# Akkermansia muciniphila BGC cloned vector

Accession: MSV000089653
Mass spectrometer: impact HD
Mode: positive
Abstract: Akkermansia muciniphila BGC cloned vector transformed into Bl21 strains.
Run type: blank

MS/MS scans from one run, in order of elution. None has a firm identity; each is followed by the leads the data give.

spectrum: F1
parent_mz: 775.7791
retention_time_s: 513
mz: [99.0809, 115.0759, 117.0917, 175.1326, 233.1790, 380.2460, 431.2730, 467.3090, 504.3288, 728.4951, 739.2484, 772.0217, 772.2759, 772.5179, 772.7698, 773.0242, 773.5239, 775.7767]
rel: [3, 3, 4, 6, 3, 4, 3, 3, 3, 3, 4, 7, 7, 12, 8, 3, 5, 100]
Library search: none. Formula: undetermined. Low-mass fragments fit 117.0917 C6H13O2+, 115.0759 C6H11O2+, 99.0809 C6H11O+.

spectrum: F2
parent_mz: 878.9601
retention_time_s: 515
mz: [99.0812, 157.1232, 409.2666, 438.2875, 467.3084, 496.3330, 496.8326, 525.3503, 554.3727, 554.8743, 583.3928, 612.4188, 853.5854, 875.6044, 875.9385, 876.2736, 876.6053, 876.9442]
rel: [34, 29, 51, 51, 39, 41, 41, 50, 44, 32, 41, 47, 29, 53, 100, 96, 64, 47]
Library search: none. Formula: undetermined. Low-mass fragments fit 99.0812 C6H11O+.

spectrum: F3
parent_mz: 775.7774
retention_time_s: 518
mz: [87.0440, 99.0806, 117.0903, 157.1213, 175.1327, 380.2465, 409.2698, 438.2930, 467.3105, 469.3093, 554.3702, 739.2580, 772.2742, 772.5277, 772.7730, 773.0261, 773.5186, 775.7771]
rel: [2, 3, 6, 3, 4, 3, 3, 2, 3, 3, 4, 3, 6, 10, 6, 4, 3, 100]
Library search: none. Formula: undetermined. Low-mass fragments fit 87.0440 C4H7O2+.

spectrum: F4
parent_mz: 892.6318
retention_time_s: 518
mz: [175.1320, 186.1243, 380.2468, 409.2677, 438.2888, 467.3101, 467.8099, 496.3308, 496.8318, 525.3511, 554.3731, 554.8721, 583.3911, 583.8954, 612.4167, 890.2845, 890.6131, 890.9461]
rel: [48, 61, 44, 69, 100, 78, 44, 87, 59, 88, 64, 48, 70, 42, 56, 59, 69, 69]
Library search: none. Formula: undetermined.

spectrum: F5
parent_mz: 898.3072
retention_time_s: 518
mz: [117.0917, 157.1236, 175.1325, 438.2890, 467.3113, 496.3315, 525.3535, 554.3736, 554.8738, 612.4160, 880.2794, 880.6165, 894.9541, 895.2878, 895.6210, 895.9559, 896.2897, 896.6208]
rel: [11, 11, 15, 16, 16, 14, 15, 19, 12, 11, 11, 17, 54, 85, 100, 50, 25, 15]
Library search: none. Formula: undetermined. Low-mass fragments fit 117.0917 C6H13O2+.

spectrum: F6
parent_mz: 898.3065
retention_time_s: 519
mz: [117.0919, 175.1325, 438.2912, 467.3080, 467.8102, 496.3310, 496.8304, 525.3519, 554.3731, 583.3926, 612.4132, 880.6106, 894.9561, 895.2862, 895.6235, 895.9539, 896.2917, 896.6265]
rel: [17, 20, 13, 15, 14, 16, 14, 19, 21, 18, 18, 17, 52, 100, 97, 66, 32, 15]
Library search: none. Formula: undetermined. Low-mass fragments fit 117.0919 C6H13O2+.

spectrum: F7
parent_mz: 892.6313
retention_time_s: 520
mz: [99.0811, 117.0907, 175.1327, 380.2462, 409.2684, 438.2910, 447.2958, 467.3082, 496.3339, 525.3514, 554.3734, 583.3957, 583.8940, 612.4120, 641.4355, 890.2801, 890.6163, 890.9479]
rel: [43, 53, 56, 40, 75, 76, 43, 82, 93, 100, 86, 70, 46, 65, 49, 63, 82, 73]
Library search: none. Formula: undetermined. Low-mass fragments fit 99.0811 C6H11O+.

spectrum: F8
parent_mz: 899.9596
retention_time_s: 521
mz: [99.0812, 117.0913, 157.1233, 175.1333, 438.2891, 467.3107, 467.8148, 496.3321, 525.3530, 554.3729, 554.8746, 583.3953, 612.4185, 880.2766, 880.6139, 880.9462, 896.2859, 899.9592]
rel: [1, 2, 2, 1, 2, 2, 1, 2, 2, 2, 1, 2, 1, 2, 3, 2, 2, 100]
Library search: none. Formula: undetermined. Low-mass fragments fit 99.0812 C6H11O+.

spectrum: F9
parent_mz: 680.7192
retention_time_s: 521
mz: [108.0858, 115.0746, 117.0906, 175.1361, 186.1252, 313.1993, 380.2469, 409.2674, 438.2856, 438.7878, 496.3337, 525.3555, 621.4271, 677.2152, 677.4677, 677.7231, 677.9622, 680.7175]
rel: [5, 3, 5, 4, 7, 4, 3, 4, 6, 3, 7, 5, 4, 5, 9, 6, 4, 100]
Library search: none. Formula: undetermined.

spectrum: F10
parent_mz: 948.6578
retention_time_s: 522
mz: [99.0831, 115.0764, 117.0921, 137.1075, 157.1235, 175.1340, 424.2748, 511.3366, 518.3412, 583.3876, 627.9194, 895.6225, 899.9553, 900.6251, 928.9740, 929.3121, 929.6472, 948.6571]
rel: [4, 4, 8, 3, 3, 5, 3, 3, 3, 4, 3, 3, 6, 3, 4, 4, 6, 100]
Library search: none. Formula: undetermined. Low-mass fragments fit 137.1075 C8H13N2+, 117.0921 C6H13O2+, 115.0764 C6H11O2+.

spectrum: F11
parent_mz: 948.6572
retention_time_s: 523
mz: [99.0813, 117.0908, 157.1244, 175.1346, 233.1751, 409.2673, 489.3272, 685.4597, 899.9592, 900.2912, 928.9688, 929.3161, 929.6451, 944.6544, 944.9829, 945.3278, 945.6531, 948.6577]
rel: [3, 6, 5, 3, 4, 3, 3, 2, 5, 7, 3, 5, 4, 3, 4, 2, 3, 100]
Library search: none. Formula: undetermined. Low-mass fragments fit 99.0813 C6H11O+.

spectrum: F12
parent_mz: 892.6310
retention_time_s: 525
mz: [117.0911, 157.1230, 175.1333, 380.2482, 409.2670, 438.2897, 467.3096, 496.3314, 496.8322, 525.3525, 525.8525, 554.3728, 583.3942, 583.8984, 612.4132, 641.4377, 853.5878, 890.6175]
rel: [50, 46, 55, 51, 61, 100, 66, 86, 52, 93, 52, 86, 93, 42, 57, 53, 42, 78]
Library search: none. Formula: undetermined.

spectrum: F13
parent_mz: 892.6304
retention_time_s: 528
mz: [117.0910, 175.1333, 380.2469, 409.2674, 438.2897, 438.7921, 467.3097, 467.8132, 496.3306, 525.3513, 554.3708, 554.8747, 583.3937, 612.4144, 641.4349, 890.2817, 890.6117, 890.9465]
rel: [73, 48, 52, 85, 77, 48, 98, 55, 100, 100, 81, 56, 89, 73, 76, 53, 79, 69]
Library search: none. Formula: undetermined.

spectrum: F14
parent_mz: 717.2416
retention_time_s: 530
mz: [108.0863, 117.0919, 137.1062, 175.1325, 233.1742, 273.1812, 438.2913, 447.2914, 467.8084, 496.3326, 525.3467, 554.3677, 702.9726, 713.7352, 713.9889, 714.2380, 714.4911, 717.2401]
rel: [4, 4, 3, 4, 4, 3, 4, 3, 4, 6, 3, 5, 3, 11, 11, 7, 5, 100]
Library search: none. Formula: undetermined. Low-mass fragments fit 117.0919 C6H13O2+.

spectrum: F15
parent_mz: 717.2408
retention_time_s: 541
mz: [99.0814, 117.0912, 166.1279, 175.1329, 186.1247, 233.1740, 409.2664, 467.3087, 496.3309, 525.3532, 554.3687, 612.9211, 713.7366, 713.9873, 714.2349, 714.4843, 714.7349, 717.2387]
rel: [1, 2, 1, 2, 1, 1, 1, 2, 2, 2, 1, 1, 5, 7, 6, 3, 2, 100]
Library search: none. Formula: undetermined. Low-mass fragments fit 99.0814 C6H11O+.

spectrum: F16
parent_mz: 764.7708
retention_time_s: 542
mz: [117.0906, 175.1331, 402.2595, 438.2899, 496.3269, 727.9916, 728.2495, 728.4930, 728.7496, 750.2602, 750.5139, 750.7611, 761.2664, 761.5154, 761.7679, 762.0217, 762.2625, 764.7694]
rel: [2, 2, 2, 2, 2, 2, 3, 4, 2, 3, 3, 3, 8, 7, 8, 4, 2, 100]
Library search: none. Formula: undetermined. Neutral losses: 2 H2O to 728.7496.

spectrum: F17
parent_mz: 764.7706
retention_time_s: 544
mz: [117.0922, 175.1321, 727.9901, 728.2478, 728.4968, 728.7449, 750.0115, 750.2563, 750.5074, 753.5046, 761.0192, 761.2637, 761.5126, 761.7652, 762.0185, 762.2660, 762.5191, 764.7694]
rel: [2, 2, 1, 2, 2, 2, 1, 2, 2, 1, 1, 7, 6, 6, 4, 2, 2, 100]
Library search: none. Formula: undetermined. Low-mass fragments fit 117.0922 C6H13O2+.

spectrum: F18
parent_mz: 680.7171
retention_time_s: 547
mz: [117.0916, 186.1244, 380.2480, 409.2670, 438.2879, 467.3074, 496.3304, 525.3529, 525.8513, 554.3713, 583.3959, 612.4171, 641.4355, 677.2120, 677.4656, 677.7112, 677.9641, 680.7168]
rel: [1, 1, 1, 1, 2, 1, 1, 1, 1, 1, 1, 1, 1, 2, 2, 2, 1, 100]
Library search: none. Formula: undetermined. Low-mass fragments fit 117.0916 C6H13O2+.

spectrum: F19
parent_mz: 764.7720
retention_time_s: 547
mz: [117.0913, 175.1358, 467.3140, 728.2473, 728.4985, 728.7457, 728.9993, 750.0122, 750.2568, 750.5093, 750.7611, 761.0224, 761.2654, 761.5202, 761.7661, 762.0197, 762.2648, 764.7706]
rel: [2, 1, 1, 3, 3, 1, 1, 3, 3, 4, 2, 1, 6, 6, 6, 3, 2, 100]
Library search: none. Formula: undetermined.

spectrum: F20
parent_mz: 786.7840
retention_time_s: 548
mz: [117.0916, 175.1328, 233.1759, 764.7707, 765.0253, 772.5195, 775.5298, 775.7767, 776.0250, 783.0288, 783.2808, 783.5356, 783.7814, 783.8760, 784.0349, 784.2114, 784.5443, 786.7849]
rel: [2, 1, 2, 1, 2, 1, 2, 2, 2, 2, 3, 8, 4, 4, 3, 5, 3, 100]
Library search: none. Formula: undetermined. Low-mass fragments fit 117.0916 C6H13O2+.

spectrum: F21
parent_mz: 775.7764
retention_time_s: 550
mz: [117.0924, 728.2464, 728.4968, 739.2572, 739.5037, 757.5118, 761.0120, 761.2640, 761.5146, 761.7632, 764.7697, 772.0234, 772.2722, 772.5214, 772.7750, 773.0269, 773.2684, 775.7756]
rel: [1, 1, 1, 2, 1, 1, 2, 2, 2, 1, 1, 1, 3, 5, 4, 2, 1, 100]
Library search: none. Formula: undetermined.

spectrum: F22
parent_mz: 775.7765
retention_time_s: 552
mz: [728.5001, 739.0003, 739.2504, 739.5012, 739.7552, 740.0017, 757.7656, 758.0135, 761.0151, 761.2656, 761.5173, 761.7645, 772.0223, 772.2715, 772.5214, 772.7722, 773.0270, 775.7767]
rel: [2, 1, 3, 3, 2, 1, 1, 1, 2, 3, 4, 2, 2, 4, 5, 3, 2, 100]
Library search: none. Formula: undetermined. Neutral losses: H2O to 757.7656, 2 H2O to 739.7552.

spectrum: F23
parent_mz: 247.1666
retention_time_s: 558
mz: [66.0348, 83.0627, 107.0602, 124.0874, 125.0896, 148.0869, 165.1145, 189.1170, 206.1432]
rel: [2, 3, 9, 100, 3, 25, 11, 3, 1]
Tentative composition C12H19N6+. Confidence 0.74.
Peaks: 165.1145 C8H13N4+ (loss of C4H6N2); 148.0869 C8H10N3+ (loss of C4H9N3); 124.0874 C6H10N3+; 107.0602 C6H7N2+

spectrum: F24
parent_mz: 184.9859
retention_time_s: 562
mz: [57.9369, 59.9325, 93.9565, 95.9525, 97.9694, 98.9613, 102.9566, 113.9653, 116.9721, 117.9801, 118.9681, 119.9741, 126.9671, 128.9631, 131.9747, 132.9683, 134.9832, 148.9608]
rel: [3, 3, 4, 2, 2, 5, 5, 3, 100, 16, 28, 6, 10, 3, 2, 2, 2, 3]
Likely inorganic or metal-containing ion. Confidence 0.80.
